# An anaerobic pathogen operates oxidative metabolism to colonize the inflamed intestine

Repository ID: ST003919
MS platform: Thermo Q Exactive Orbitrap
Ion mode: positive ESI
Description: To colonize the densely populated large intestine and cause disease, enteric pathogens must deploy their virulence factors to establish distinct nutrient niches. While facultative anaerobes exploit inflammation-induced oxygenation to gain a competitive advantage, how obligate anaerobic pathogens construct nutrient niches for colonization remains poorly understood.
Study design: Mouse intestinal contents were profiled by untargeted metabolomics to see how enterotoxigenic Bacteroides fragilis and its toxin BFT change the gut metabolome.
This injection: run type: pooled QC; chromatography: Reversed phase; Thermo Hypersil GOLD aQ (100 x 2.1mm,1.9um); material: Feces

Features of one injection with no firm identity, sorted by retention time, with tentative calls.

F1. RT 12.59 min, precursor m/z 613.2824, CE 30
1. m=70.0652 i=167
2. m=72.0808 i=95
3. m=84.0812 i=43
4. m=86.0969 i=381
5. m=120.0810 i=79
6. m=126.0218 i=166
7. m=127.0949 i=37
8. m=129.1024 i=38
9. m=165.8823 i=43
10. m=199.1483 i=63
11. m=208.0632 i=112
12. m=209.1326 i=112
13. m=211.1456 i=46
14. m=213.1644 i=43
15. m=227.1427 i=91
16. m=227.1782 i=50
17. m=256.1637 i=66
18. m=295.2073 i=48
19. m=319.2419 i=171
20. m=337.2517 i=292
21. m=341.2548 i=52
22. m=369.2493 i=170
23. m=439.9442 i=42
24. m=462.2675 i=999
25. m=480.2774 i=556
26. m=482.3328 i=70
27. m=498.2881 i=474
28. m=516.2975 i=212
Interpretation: Ion C26H49N2O10S2+, likely [M+NH4]+ of C26H45NO10S2; structure open.

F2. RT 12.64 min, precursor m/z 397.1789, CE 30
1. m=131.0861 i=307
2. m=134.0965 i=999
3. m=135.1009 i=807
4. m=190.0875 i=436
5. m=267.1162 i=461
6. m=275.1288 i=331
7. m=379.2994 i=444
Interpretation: Ion C19H29N2O5S+, likely [M+H]+ of C19H28N2O5S; structure open. This scan alone may not settle the call. The spectrum may be mixed.
Candidates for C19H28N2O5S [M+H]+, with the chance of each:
  CC(C)(CO)C(O)C(=O)NCCC(=O)NCCSC(=O)Cc1ccccc1 (in silico) (0.19)
  not listed (0.81)
Peak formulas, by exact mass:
  131.0861 C10H11+
  134.0965 C9H12N+
  135.1009 C6H15O3+
  267.1162 C13H19N2O2S+ (C6H10O3 lost)
  275.1288 C16H19O4+ (C3H10N2OS lost)

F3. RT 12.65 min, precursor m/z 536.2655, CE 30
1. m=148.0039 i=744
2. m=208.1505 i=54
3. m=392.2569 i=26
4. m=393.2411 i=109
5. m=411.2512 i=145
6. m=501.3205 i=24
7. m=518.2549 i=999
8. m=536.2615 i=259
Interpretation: Tentatively CC(CCC(=O)NCCS(=O)(=O)O)C1CCC2C3C(O)CC4CC(O)CCC4(C)C3CC(=O)C12C or a related isomer (C26H43NO7S, [M+Na]+).
Peak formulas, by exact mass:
  411.2512 C24H36NaO4+ (C2H7NO3S lost)
  518.2549 C26H41NNaO6S+ (H2O lost)
  536.2615 C26H43NNaO7S+ precursor

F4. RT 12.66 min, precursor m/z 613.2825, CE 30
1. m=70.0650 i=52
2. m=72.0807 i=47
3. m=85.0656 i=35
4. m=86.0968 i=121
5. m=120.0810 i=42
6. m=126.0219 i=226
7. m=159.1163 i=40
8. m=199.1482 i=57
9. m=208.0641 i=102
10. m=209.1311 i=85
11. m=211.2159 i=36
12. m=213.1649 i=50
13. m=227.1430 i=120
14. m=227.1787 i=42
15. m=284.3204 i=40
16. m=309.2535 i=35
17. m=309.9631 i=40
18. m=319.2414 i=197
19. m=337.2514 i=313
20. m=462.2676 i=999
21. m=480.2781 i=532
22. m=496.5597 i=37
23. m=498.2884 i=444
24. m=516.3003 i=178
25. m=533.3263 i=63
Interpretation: The ion is C26H49N2O10S2+.

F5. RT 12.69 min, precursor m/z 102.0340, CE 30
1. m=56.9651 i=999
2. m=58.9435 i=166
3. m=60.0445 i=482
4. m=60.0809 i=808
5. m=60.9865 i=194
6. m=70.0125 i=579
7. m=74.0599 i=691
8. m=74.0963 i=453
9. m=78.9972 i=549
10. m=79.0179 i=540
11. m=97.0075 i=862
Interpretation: Unknown. The spectrum may be mixed.

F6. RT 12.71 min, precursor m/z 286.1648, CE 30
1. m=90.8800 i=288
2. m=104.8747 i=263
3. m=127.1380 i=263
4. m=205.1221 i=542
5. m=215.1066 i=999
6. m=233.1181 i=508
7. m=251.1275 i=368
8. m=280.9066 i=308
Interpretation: Tentative composition C14H24NO5+.
Peak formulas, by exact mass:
  205.1221 C13H17O2+ (CH7NO3 lost)
  215.1066 C14H15O2+ (H9NO3 lost)
  233.1181 C14H17O3+ (2 H2O + NH3 lost)
  251.1275 C14H19O4+ (H2O + NH3 lost)

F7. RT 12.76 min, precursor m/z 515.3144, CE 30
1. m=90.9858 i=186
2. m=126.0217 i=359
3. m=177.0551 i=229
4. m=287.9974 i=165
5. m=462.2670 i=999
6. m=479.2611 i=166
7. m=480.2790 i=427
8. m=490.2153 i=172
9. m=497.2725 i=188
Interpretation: Tentative composition C26H47N2O6S+. Another ion of the same compound would help confirm this.
Peak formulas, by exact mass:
  90.9858 C2H3O2S+
  126.0217 C2H8NO3S+
  177.0551 C10H9O3+
  462.2670 C26H40NO4S+ (2 H2O + NH3 lost)
  480.2790 C26H42NO5S+ (H2O + NH3 lost)

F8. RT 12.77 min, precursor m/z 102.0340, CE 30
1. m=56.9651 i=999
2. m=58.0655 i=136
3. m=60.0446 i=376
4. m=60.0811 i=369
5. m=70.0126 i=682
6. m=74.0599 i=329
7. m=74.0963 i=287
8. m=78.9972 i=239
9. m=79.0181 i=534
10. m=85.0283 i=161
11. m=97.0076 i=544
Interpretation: No confident match or formula. The spectrum may be mixed.

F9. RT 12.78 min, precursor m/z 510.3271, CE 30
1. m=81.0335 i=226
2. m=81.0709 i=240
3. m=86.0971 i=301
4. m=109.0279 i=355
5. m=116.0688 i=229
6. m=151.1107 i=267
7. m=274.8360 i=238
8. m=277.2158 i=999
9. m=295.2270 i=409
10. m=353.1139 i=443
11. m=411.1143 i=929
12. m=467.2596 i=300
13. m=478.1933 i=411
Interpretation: Tentative composition C24H48NO10+. This scan alone may not settle the call.

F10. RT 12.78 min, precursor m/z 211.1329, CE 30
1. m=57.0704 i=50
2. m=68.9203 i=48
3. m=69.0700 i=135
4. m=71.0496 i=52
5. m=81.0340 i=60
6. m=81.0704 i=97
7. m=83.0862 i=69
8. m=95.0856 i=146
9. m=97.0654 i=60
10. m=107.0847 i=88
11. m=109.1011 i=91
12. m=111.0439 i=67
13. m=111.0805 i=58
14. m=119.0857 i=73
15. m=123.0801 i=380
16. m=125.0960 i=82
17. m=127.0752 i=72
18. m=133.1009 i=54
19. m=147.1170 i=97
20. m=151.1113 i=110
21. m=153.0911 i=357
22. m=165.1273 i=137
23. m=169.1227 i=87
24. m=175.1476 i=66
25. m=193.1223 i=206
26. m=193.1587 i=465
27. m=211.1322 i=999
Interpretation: The ion is C12H19O3+.
Peak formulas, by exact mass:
  57.0704 C4H9+ (C8H10O3 lost)
  69.0700 C5H9+ (C7H10O3 lost)
  71.0496 C4H7O+ (C8H12O2 lost)
  81.0340 C5H5O+ (C7H14O2 lost)
  81.0704 C6H9+ (C6H10O3 lost)
  83.0862 C6H11+ (C6H8O3 lost)
  95.0856 C7H11+ (C5H8O3 lost)
  97.0654 C6H9O+ (C6H10O2 lost)
  107.0847 C8H11+ (C4H8O3 lost)
  109.1011 C8H13+ (C4H6O3 lost)
  111.0439 C6H7O2+ (C6H12O lost)
  111.0805 C7H11O+ (C5H8O2 lost)
  119.0857 C9H11+ (C3H8O3 lost)
  123.0801 C8H11O+ (C4H8O2 lost)
  125.0960 C8H13O+ (C4H6O2 lost)
  127.0752 C7H11O2+ (C5H8O lost)
  133.1009 C10H13+ (C2H6O3 lost)
  147.1170 C11H15+ (CH2O2 + H2O lost)
  151.1113 C10H15O+ (C2H4O2 lost)
  153.0911 C9H13O2+ (C3H6O lost)
  165.1273 C11H17O+ (CH2O2 lost)
  169.1227 C10H17O2+ (C2H2O lost)
  193.1223 C12H17O2+ (H2O lost)
  211.1322 C12H19O3+ precursor

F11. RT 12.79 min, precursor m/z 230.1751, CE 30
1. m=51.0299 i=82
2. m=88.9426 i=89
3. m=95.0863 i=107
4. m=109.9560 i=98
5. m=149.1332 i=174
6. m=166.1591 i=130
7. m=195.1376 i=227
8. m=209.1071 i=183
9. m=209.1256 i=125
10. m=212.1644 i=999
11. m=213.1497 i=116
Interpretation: Ion C12H24NO3+, likely [M+H]+ of C12H23NO3; structure open.
Peak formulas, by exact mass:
  95.0863 C7H11+ (C5H13NO3 lost)
  149.1332 C11H17+ (CH7NO3 lost)
  166.1591 C11H20N+ (CH2O2 + H2O lost)
  195.1376 C12H19O2+ (H2O + NH3 lost)
  212.1644 C12H22NO2+ (H2O lost)

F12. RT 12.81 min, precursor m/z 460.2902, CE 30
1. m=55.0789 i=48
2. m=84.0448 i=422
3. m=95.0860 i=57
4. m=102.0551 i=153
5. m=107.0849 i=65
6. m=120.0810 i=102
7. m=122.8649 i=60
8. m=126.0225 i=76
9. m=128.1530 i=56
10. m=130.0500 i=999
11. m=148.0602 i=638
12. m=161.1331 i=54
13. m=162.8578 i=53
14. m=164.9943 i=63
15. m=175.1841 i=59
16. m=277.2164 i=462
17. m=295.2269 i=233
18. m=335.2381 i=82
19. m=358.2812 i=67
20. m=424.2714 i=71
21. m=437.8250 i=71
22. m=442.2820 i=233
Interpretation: Ion C23H42NO8+, likely [M+H]+ of C23H41NO8; structure open.
Candidates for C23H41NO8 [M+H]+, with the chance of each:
  O=C(O)CCCCCCCC(O)CCCCCCCCC(=O)NC(CCC(=O)O)C(=O)O (in silico) (0.13)
  CCCCCCCCC1OOC(CCCCCCCC(=O)NC(CCC(=O)O)C(=O)O)O1 (in silico) (0.03)
  not listed (0.84)
Peak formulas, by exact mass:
  84.0448 C4H6NO+
  95.0860 C7H11+
  102.0551 C4H8NO2+
  107.0849 C8H11+
  120.0810 C8H10N+
  130.0500 C5H8NO3+
  148.0602 C5H10NO4+
  161.1331 C12H17+
  277.2164 C18H29O2+ (C5H13NO6 lost)
  295.2269 C18H31O3+ (C5H11NO5 lost)

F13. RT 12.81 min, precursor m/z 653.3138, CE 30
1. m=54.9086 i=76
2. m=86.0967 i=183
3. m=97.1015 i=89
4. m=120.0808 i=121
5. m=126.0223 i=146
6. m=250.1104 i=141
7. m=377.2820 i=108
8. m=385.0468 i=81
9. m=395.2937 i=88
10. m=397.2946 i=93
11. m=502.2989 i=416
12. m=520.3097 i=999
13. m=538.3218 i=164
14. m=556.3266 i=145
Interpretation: Low-mass fragments fit 120.0808 C8H10N+, 97.1015 C7H13+, 86.0967 C5H12N+. Possible markers: 86.0967 (leucine or isoleucine immonium).

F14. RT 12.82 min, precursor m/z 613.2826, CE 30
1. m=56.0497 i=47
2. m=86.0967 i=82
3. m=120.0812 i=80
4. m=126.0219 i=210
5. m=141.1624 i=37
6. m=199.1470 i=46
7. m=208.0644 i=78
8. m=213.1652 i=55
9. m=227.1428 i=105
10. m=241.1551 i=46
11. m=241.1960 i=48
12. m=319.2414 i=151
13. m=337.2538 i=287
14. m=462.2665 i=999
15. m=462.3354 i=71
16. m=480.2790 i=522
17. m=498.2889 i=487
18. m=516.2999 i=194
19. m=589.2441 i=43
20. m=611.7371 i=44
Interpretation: Tentatively 3-Sulfocholyltaurine, CC(CCC(=O)NCCS(=O)(=O)O)C1CCC2C3C(O)CC4CC(OS(=O)(=O)O)CCC4(C)C3CC(O)C12C or a related isomer (C26H45NO10S2, [M+NH4]+).
Candidates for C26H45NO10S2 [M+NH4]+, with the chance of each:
  3-Sulfocholyltaurine, CC(CCC(=O)NCCS(=O)(=O)O)C1CCC2C3C(O)CC4CC(OS(=O)(=O)O)CCC4(C)C3CC(O)C12C (0.24)
  CC(CCC(=O)NCCS(=O)(=O)O)C1CCC2C3C(OS(=O)(=O)O)CC4CC(O)CCC4(C)C3CC(O)C12C (0.10)
  CC(CCC(=O)NCCS(=O)(=O)O)C1CCC2C3C(OS(=O)(=O)O)C(O)C4CC(O)CCC4(C)C3CCC12C (0.04)
  not listed (0.62)
Peak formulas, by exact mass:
  56.0497 C3H6N+
  86.0967 C5H12N+
  120.0812 C8H10N+
  126.0219 C2H8NO3S+
  208.0644 C7H14NO4S+
  227.1428 C16H19O+
  241.1551 C12H21N2O3+
  241.1960 C18H25+
  337.2538 C24H33O+
  480.2790 C22H42NO10+ (C4H7NS2 lost)
  516.2999 C26H46NO7S+ (H3NO3S lost)

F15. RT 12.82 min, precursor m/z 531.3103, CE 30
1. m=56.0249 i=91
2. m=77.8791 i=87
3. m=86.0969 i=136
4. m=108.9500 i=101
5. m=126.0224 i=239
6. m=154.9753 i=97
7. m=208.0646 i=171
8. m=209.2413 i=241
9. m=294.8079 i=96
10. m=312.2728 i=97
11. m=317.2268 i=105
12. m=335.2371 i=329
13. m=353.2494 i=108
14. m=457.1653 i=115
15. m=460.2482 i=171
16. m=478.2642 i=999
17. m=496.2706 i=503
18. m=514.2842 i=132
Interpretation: Ion C26H47N2O7S+, likely [M+NH4]+ of C26H43NO7S; structure open. Likely class: Steroids and steroid derivatives.
Candidates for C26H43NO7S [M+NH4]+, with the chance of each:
  CC(CCC(=O)NCCS(=O)(=O)O)C1CCC2C3C(=O)C(O)C4CC(O)CCC4(C)C3CCC12C (in silico) (0.14)
  7-oxo-taurodeoxycholate, CC(CCC(=O)NCCS(=O)(=O)O)C1CCC2C3C(=O)CC4CC(O)CCC4(C)C3CC(O)C12C (0.14)
  not listed (0.72)
Peak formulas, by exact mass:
  86.0969 C5H12N+
  126.0224 C2H8NO3S+
  208.0646 C7H14NO4S+
  312.2728 C19H38NS+
  460.2482 C23H40O7S+•
  478.2642 C26H40NO5S+ (2 H2O + NH3 lost)
  514.2842 C26H44NO7S+ (NH3 lost)
